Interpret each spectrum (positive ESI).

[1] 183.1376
67.0545 = 43 (C5H7+); 69.0702 = 42 (C5H9+); 79.0543 = 38; 81.0336 = 49 (C5H5O+); 81.0700 = 135 (C6H9+); 95.0855 = 62 (C7H11+ loss of C4H8O2); 105.0699 = 39; 109.0648 = 70 (C7H9O+ loss of C4H10O); 109.1012 = 57 (C8H13+ loss of C3H6O2); 113.9637 = 147; 123.0805 = 62 (C8H11O+ loss of C3H8O); 123.1168 = 999 (C9H15+ loss of C2H4O2); 124.1202 = 38; 131.9742 = 80; 137.0598 = 53; 141.0696 = 46; 151.1118 = 55 (C10H15O+ loss of CH4O); 183.1380 = 95 (C11H19O2+ precursor)
Annotation: Ion C11H19O2+, likely [M+H]+ of C11H18O2; structure open. (p = 0.76). RT 168 s.
Candidates for C11H18O2 [M+H]+, with the chance of each: CC1(C)CCCC2(C)OC(=O)CC12 (9%); 6-(3-hexenyl)tetrahydro-2H-pyran-2-one, CCC=CCCC1CCCC(=O)O1 (7%); not listed (84%)

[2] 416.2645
67.0545 = 228 (C5H7+); 79.0543 = 325 (C6H7+); 81.0700 = 322 (C6H9+); 91.0542 = 307 (C7H7+); 93.0699 = 248 (C7H9+); 95.0491 = 211 (C6H7O+); 95.0855 = 202 (C7H11+); 105.0698 = 213 (C8H9+); 107.0491 = 177 (C7H7O+); 107.0855 = 175 (C8H11+); 109.0647 = 311 (C7H9O+); 117.0698 = 172 (C9H9+); 118.0862 = 999; 119.0853 = 189 (C9H11+); 129.0546 = 163 (C6H9O3+); 131.0854 = 221 (C10H11+); 133.1011 = 166 (C10H13+); 137.0596 = 828 (C8H9O2+)
Annotation: Tentative composition C21H38NO7+. (p = 0.78). RT 171 s.

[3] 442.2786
67.0546 = 646 (C5H7+); 79.0544 = 855 (C6H7+); 81.0336 = 625 (C5H5O+); 81.0700 = 999 (C6H9+); 91.0542 = 779 (C7H7+); 93.0699 = 931 (C7H9+); 105.0699 = 851 (C8H9+); 107.0490 = 659 (C7H7O+); 109.0647 = 995 (C7H9O+); 117.0698 = 730 (C9H9+); 119.0854 = 752 (C9H11+); 121.0647 = 787 (C8H9O+); 129.0697 = 624 (C10H9+); 131.0855 = 785 (C10H11+); 135.0804 = 597 (C9H11O+); 147.0803 = 634 (C10H11O+); 149.0961 = 640 (C10H13O+); 389.2332 = 762 (C23H33O5+ loss of 2 H2O + NH3)
Annotation: Ion C23H40NO7+, likely [M+NH4]+ of C23H36O7; structure open. (p = 0.89). RT 171 s.

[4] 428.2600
67.0546 = 363 (C5H7+); 79.0544 = 448 (C6H7+); 81.0336 = 376 (C5H5O+); 81.0700 = 698 (C6H9+); 91.0542 = 440 (C7H7+); 93.0699 = 549 (C7H9+); 95.0491 = 378 (C6H7O+); 95.0855 = 358 (C7H11+); 105.0699 = 477 (C8H9+); 107.0490 = 430 (C7H7O+); 109.0647 = 676 (C7H9O+); 117.0697 = 403 (C9H9+); 118.0862 = 999 (C5H12NO2+); 119.0853 = 362 (C9H11+); 121.0648 = 356 (C8H9O+); 131.0854 = 456 (C10H11+); 135.0804 = 358 (C9H11O+); 147.0803 = 355 (C10H11O+)
Annotation: Tentative composition C20H39NNaO7+. This ion alone may not settle the call. (p = 0.68). RT 173 s.

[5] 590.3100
60.0812 = 59 (C3H10N+); 67.0546 = 21; 79.0543 = 23; 81.0699 = 22; 86.0964 = 223 (C5H12N+); 91.0542 = 21; 104.1069 = 763 (C5H14NO+); 118.0863 = 22; 120.0810 = 23; 124.9997 = 83 (C2H6O4P+); 137.0459 = 25; 138.0552 = 27; 184.0732 = 999 (C5H15NO4P+); 185.0768 = 33; 572.2997 = 27; 590.3071 = 62 (C28H49NO10P+ precursor)
Annotation: Tentative composition C28H49NO10P+. (p = 0.75). RT 174 s.

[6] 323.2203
67.0545 = 322 (C5H7+); 79.0543 = 337 (C6H7+); 81.0700 = 999 (C6H9+); 83.0492 = 528 (C5H7O+); 85.0648 = 232 (C5H9O+); 91.0542 = 255 (C7H7+); 93.0699 = 402 (C7H9+); 95.0491 = 344 (C6H7O+); 95.0855 = 321 (C7H11+); 105.0699 = 295 (C8H9+); 107.0855 = 279 (C8H11+); 109.0648 = 929 (C7H9O+); 119.0854 = 290 (C9H11+); 121.1011 = 259 (C9H13+); 123.0804 = 235 (C8H11O+); 131.0855 = 329 (C10H11+); 133.1010 = 235 (C10H13+); 145.1011 = 264 (C11H13+)
Annotation: Ion C19H31O4+, likely [M+H]+ of C19H30O4; structure open. (p = 0.82). RT 174 s.

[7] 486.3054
67.0545 = 753 (C5H7+); 79.0544 = 758 (C6H7+); 81.0336 = 628 (C5H5O+); 81.0700 = 967 (C6H9+); 91.0542 = 873 (C7H7+); 93.0699 = 877 (C7H9+); 95.0855 = 634 (C7H11+); 105.0698 = 686 (C8H9+); 107.0491 = 515 (C7H7O+); 107.0855 = 539 (C8H11+); 109.0648 = 743 (C7H9O+); 117.0698 = 697 (C9H9+); 118.0862 = 999; 119.0852 = 745 (C9H11+); 129.0698 = 573 (C10H9+); 131.0855 = 747 (C10H11+); 133.1010 = 523 (C10H13+); 145.1012 = 502 (C11H13+)
Annotation: Tentative composition C25H44NO8+. (p = 0.79). RT 175 s.

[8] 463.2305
57.0340 = 91 (C3H5O+); 67.0546 = 83 (C5H7+); 69.0702 = 78 (C5H9+); 79.0543 = 107 (C6H7+); 81.0700 = 121 (C6H9+); 91.0542 = 111 (C7H7+); 93.0698 = 133 (C7H9+); 95.0490 = 77 (C6H7O+); 105.0698 = 100 (C8H9+); 107.0491 = 89 (C7H7O+); 109.0647 = 161 (C7H9O+); 117.0698 = 86 (C9H9+); 119.0854 = 80 (C9H11+); 121.0648 = 75 (C8H9O+); 131.0856 = 95 (C10H11+); 137.0596 = 83 (C8H9O2+); 147.0803 = 86 (C10H11O+); 463.2278 = 999 (C23H36NaO8+ precursor)
Annotation: Tentative composition C23H36NaO8+. This ion alone may not settle the call. (p = 0.85). RT 175 s.

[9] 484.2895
67.0545 = 149 (C5H7+); 79.0544 = 164 (C6H7+); 81.0336 = 146 (C5H5O+); 81.0700 = 149 (C6H9+); 91.0542 = 169 (C7H7+); 93.0699 = 159 (C7H9+); 95.0491 = 110 (C6H7O+); 105.0699 = 157 (C8H9+); 107.0491 = 119 (C7H7O+); 109.0648 = 172 (C7H9O+); 117.0698 = 150 (C9H9+); 118.0862 = 999 (C5H12NO2+); 129.0697 = 112 (C10H9+); 131.0855 = 141 (C10H11+); 135.0804 = 107 (C9H11O+); 145.1011 = 102 (C11H13+); 202.0643 = 105 (C15H8N+); 466.2740 = 126
Annotation: Tentative composition C25H42NO8+. (p = 0.77). RT 177 s.

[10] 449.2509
67.0545 = 85 (C5H7+); 79.0544 = 114 (C6H7+); 81.0700 = 126 (C6H9+); 91.0542 = 92 (C7H7+); 93.0698 = 106 (C7H9+); 95.0491 = 68 (C6H7O+); 95.0855 = 78 (C7H11+); 105.0698 = 87 (C8H9+); 107.0491 = 98 (C7H7O+); 109.0648 = 112 (C7H9O+); 117.0698 = 78 (C9H9+); 118.0861 = 83; 119.0853 = 90 (C9H11+); 129.0697 = 71 (C10H9+); 131.0855 = 85 (C10H11+); 135.0803 = 62 (C9H11O+); 143.0855 = 63 (C11H11+); 449.2525 = 999 (C23H38NaO7+ precursor)
Annotation: Ion C23H38NaO7+, likely [M+Na]+ of C23H38O7; structure open. This ion alone may not settle the call. (p = 0.79). RT 177 s.

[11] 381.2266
59.0496 = 771 (C3H7O+); 67.0545 = 495 (C5H7+); 79.0543 = 525 (C6H7+); 81.0336 = 465 (C5H5O+); 81.0700 = 873 (C6H9+); 91.0541 = 490 (C7H7+); 93.0698 = 602 (C7H9+); 95.0854 = 470 (C7H11+); 105.0698 = 496 (C8H9+); 107.0491 = 490 (C7H7O+); 107.0854 = 404 (C8H11+); 109.0647 = 999 (C7H9O+); 117.0697 = 443 (C9H9+); 119.0855 = 506 (C9H11+); 131.0854 = 463 (C10H11+); 135.0803 = 449 (C9H11O+); 161.0959 = 480 (C11H13O+); 273.1846 = 511 (C18H25O2+)
Annotation: Ion C21H33O6+, likely [M+H]+ of C21H32O6; structure open. (p = 0.77). RT 177 s.

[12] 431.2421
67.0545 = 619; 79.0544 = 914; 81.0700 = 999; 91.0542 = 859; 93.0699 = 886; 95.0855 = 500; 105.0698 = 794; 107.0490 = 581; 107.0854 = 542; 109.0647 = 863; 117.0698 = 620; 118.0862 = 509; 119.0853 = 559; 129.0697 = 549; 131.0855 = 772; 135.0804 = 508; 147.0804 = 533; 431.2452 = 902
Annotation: Fragments with one fitting formula: 131.0855 C10H11+, 129.0697 C10H9+, 119.0853 C9H11+, 118.0862 C5H12NO2+, 117.0698 C9H9+, 109.0647 C7H9O+, 107.0854 C8H11+, 105.0698 C8H9+, 95.0855 C7H11+, 93.0699 C7H9+, 91.0542 C7H7+, 81.0700 C6H9+, 79.0544 C6H7+, 67.0545 C5H7+. RT 180 s.

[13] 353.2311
71.0858 = 149 (C5H11+); 79.0543 = 125 (C6H7+); 81.0700 = 176 (C6H9+); 91.0542 = 154 (C7H7+); 93.0698 = 164 (C7H9+); 95.0854 = 131 (C7H11+); 99.0804 = 145 (C6H11O+); 105.0698 = 140 (C8H9+); 117.0698 = 141 (C9H9+); 119.0854 = 146 (C9H11+); 131.0854 = 169 (C10H11+); 145.1012 = 161 (C11H13+); 183.1167 = 144 (C14H15+); 201.1273 = 144; 299.1994 = 151 (C20H27O2+ loss of 3 H2O); 317.2104 = 231 (C20H29O3+ loss of 2 H2O); 335.2209 = 156 (C20H31O4+ loss of H2O); 353.2301 = 999 (C20H33O5+ precursor)
Annotation: Tentative composition C20H33O5+. A better scan would help confirm this. (p = 0.84). RT 184 s.

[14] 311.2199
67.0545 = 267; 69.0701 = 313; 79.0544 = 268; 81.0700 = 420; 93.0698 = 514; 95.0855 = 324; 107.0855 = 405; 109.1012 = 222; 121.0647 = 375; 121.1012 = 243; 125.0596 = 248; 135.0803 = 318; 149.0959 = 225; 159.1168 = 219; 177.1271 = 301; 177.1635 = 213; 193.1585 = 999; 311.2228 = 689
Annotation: Fragments with one fitting formula: 121.1012 C9H13+, 109.1012 C8H13+, 107.0855 C8H11+, 95.0855 C7H11+, 93.0698 C7H9+, 81.0700 C6H9+, 79.0544 C6H7+, 69.0701 C5H9+, 67.0545 C5H7+. Candidate ion formulas, none certain: C18H31O4+ 0.50. RT 184 s.

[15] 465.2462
57.0339 = 149 (C3H5O+); 67.0545 = 191 (C5H7+); 79.0544 = 234 (C6H7+); 81.0336 = 145 (C5H5O+); 81.0700 = 247 (C6H9+); 91.0542 = 256 (C7H7+); 93.0699 = 226 (C7H9+); 105.0699 = 214 (C8H9+); 107.0491 = 154 (C7H7O+); 109.0648 = 239 (C7H9O+); 117.0698 = 170 (C9H9+); 118.0862 = 195; 119.0853 = 165 (C9H11+); 121.0647 = 141 (C8H9O+); 129.0697 = 177 (C10H9+); 131.0855 = 210 (C10H11+); 145.1011 = 147 (C11H13+); 465.2467 = 999 (C25H37O8+ precursor)
Annotation: Tentative composition C25H37O8+. (p = 0.53). RT 186 s.

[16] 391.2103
67.0545 = 307 (C5H7+); 79.0544 = 380 (C6H7+); 81.0700 = 410 (C6H9+); 91.0542 = 345 (C7H7+); 93.0699 = 407 (C7H9+); 95.0854 = 280 (C7H11+); 105.0699 = 341 (C8H9+); 107.0490 = 327 (C7H7O+); 107.0855 = 238 (C8H11+); 109.0647 = 361 (C7H9O+); 117.0698 = 283 (C9H9+); 119.0855 = 285 (C9H11+); 131.0855 = 342 (C10H11+); 133.0647 = 219 (C9H9O+); 135.0803 = 248 (C9H11O+); 147.0803 = 241 (C10H11O+); 149.0234 = 227 (C8H5O3+); 391.2090 = 999 (C20H32NaO6+ precursor)
Annotation: Ion C20H32NaO6+, likely [M+Na]+ of C20H32O6; structure open. (p = 0.73). RT 187 s.

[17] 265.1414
67.0545 = 76 (C5H7+); 79.0544 = 69 (C6H7+); 81.0700 = 119 (C6H9+); 91.0542 = 78 (C7H7+); 93.0699 = 90 (C7H9+); 95.0491 = 59 (C6H7O+); 95.0855 = 75 (C7H11+); 105.0698 = 74 (C8H9+); 107.0854 = 61 (C8H11+); 109.0648 = 75 (C7H9O+); 117.0698 = 60 (C9H9+); 119.0854 = 69 (C9H11+); 121.0647 = 64 (C8H9O+); 131.0855 = 107 (C10H11+); 145.1011 = 92 (C11H13+); 169.1011 = 54 (C13H13+ loss of H9NaO4); 187.1116 = 59 (C13H15O+ loss of H7NaO3); 265.1403 = 999 (C13H22NaO4+ precursor)
Annotation: Ion C13H22NaO4+, likely [M+Na]+ of C13H22O4; structure open. (p = 0.72). RT 187 s.

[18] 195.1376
67.0545 = 247 (C5H7+); 79.0544 = 293 (C6H7+); 81.0336 = 316 (C5H5O+); 81.0700 = 485 (C6H9+); 89.0597 = 987; 93.0699 = 477 (C7H9+); 95.0854 = 269 (C7H11+); 107.0855 = 502 (C8H11+ loss of C4H8O2); 117.0698 = 199 (C9H9+ loss of C3H10O2); 121.1012 = 260 (C9H13+ loss of C3H6O2); 131.0855 = 223 (C10H11+ loss of C2H8O2); 133.0859 = 215; 135.0440 = 245; 135.0804 = 296 (C9H11O+ loss of C3H8O); 135.1167 = 999 (C10H15+ loss of C2H4O2); 149.0962 = 291 (C10H13O+ loss of C2H6O); 177.1274 = 337 (C12H17O+ loss of H2O); 195.1381 = 297 (C12H19O2+ precursor)
Annotation: Ion C12H19O2+, likely [M+H]+ of C12H18O2; structure open. (p = 0.83). RT 187 s.

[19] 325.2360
55.0547 = 397 (C4H7+); 57.0339 = 423 (C3H5O+); 57.0703 = 954 (C4H9+); 67.0545 = 755 (C5H7+); 69.0701 = 691 (C5H9+); 79.0544 = 594 (C6H7+); 81.0700 = 999 (C6H9+); 83.0856 = 536 (C6H11+); 93.0699 = 940 (C7H9+); 95.0855 = 707 (C7H11+); 107.0855 = 736 (C8H11+); 109.1012 = 580 (C8H13+); 121.1011 = 964 (C9H13+); 127.1116 = 528 (C8H15O+); 131.0854 = 450 (C10H11+); 135.1167 = 576 (C10H15+); 233.1898 = 456 (C16H25O+ loss of C3H8O3); 325.2368 = 672 (C19H33O4+ precursor)
Annotation: Probably MG 16:3, C19H32O4, as [M+H]+. (p = 0.81). RT 189 s.

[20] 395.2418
67.0545 = 544 (C5H7+); 79.0544 = 839 (C6H7+); 81.0336 = 558 (C5H5O+); 81.0700 = 912 (C6H9+); 91.0541 = 652 (C7H7+); 93.0698 = 999 (C7H9+); 95.0855 = 671 (C7H11+); 105.0698 = 687 (C8H9+); 107.0491 = 713 (C7H7O+); 107.0854 = 596 (C8H11+); 109.0647 = 944 (C7H9O+); 117.0698 = 566 (C9H9+); 119.0855 = 705 (C9H11+); 121.0647 = 671 (C8H9O+); 131.0855 = 734 (C10H11+); 133.1011 = 517 (C10H13+); 145.1011 = 562 (C11H13+); 149.0962 = 509 (C10H13O+)
Annotation: Ion C22H35O6+, likely [M+H]+ of C22H34O6; structure open. (p = 0.88). RT 189 s.

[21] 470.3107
67.0545 = 784 (C5H7+); 79.0543 = 779 (C6H7+); 81.0700 = 822 (C6H9+); 91.0542 = 933 (C7H7+); 93.0698 = 919 (C7H9+); 95.0855 = 807 (C7H11+); 105.0698 = 835 (C8H9+); 107.0855 = 688 (C8H11+); 117.0698 = 861 (C9H9+); 119.0854 = 865 (C9H11+); 131.0854 = 999 (C10H11+); 133.1010 = 706 (C10H13+); 143.0860 = 676 (C11H11+); 145.1011 = 782 (C11H13+); 159.1167 = 659 (C12H15+); 169.1011 = 676 (C13H13+); 325.2156 = 822 (C22H29O2+); 417.2635 = 939 (C25H37O5+ loss of 2 H2O + NH3)
Annotation: Tentatively the lipid MG 22:5;O3 (C25H40O7, [M+NH4]+). (p = 0.54). RT 191 s.

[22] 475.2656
67.0545 = 41 (C5H7+); 69.0701 = 31 (C5H9+); 79.0545 = 42 (C6H7+); 81.0336 = 40 (C5H5O+); 81.0701 = 71 (C6H9+); 91.0542 = 37 (C7H7+); 93.0699 = 50 (C7H9+); 105.0699 = 54 (C8H9+); 107.0491 = 34 (C7H7O+); 107.0854 = 37 (C8H11+); 109.0648 = 50 (C7H9O+); 117.0698 = 41 (C9H9+); 118.0863 = 164; 119.0849 = 33 (C9H11+); 131.0856 = 45 (C10H11+); 133.1012 = 31 (C10H13+); 137.0456 = 40; 475.2670 = 999 (C27H39O7+ precursor)
Annotation: Tentative composition C27H39O7+. A better scan would help confirm this. (p = 0.81). RT 192 s.

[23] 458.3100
67.0545 = 783 (C5H7+); 79.0544 = 813 (C6H7+); 81.0700 = 968 (C6H9+); 91.0541 = 825 (C7H7+); 93.0698 = 883 (C7H9+); 95.0854 = 599 (C7H11+); 105.0698 = 762 (C8H9+); 109.0647 = 634 (C7H9O+); 117.0698 = 999 (C9H9+); 119.0854 = 752 (C9H11+); 129.0697 = 704 (C10H9+); 131.0854 = 935 (C10H11+); 143.0855 = 771 (C11H11+); 145.1011 = 559 (C11H13+); 157.1011 = 813 (C12H13+); 159.1166 = 542 (C12H15+); 183.1167 = 672 (C14H15+); 333.2056 = 537
Annotation: Tentative composition C24H44NO7+. This ion alone may not settle the call. (p = 0.74). RT 192 s.

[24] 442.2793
67.0545 = 661 (C5H7+); 69.0701 = 756 (C5H9+); 79.0543 = 939 (C6H7+); 81.0336 = 819 (C5H5O+); 81.0700 = 833 (C6H9+); 91.0541 = 941 (C7H7+); 93.0698 = 849 (C7H9+); 97.0647 = 979 (C6H9O+); 105.0698 = 811 (C8H9+); 109.0647 = 999 (C7H9O+); 117.0697 = 909 (C9H9+); 119.0854 = 602 (C9H11+); 129.0697 = 738 (C10H9+); 131.0855 = 901 (C10H11+); 135.0803 = 596 (C9H11O+); 143.0854 = 567 (C11H11+); 145.1012 = 582 (C11H13+); 149.0961 = 574 (C10H13O+)
Annotation: Ion C23H40NO7+, likely [M+NH4]+ of C23H36O7; structure open. (p = 0.89). RT 192 s.

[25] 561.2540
69.0701 = 622 (C5H9+); 81.0699 = 156 (C6H9+); 83.0855 = 159 (C6H11+); 95.0854 = 217 (C7H11+); 105.0698 = 140 (C8H9+); 107.0854 = 215 (C8H11+); 133.1010 = 270 (C10H13+); 145.1010 = 241 (C11H13+); 147.1167 = 413 (C11H15+); 159.1168 = 239 (C12H15+); 161.1324 = 999 (C12H17+); 213.1637 = 140 (C16H21+); 241.1949 = 192 (C18H25+); 255.2103 = 560 (C19H27+); 353.1780 = 705 (C19H29O4S+); 383.3307 = 172; 463.2871 = 167 (C27H43O4S+ loss of H2O4S); 481.2978 = 135 (C27H45O5S+ loss of SO3)
Annotation: Tentative composition C27H45O8S2+. Class: Steroids and steroid derivatives. (p = 0.74). RT 192 s.

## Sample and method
Source given for the study: environmental samples
Mass spectrometer: Q Exactive
Preparation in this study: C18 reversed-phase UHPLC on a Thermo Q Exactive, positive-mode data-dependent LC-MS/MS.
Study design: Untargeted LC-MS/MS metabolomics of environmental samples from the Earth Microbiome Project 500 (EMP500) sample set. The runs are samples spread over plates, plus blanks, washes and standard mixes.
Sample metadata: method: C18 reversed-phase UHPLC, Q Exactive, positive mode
Dataset: EMP 500 Metabolomics
Repository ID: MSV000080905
